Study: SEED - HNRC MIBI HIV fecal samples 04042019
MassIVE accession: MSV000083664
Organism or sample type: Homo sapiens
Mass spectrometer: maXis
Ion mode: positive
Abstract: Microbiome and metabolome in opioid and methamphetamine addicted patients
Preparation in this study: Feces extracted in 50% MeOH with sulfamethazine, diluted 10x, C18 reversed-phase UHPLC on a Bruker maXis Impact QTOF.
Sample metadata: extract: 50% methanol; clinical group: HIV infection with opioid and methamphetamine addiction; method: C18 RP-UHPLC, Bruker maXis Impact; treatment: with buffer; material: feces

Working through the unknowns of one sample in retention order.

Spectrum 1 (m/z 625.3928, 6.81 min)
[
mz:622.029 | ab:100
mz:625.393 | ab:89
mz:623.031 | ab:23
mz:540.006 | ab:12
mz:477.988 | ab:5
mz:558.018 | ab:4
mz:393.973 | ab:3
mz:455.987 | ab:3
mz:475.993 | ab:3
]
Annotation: Ion formula C32H58NaO10+; adduct and structure open. Another ion of the same compound would help confirm this. Some main peaks are unassigned, so the spectrum may be mixed.

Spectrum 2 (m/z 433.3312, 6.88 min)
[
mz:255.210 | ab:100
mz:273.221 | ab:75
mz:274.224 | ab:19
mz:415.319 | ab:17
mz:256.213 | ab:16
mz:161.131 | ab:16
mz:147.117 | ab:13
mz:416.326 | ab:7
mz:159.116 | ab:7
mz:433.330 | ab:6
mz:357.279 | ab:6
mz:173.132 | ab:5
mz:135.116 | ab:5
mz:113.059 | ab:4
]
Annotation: Tentatively Barbourgenin, CC1C2C(CC3C4CCC5CC(O)CCC5(C)C4CCC32C)OC12CCC(CO)CO2 or a related isomer (C27H44O4, [M+H]+). Confidence 0.50.
Fragment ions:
  433.330 C27H45O4+ (precursor)
  415.319 C27H43O3+ loss of H2O
  357.279 C24H37O2+ loss of C3H8O2
  273.221 C19H29O+
  255.210 C19H27+
  173.132 C13H17+
  161.131 C12H17+
  159.116 C12H15+
  147.117 C11H15+
  135.116 C10H15+

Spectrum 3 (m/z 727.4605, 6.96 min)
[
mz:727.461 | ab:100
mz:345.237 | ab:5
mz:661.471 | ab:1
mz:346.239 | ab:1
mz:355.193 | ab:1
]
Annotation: [M+Na]+ of C37H68O12; best candidate, uncertain: CCCCCCCCCc1ccc(OCCOCCOCCOCCOCCOCCOCCOCCOCCOCCOCCO)cc1. Another ion of the same compound would help confirm this. Confidence 0.61.
Fragment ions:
  727.461 C37H68NaO12+ (precursor)
  355.193 C15H31O9+
  345.237 C20H34NaO3+
